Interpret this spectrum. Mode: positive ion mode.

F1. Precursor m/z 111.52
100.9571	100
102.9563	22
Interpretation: Likely inorganic or metal-containing ion. This scan alone may not settle the call. Confidence 0.78. tR 11.3 min.

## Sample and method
Organisms in the study include: Homo sapiens, Felis catus
MS platform: qExactive
Sample: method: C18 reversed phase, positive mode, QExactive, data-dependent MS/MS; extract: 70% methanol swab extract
Study: Fermentation Festival Samples GNPS
Keywords: Fermentation
Repository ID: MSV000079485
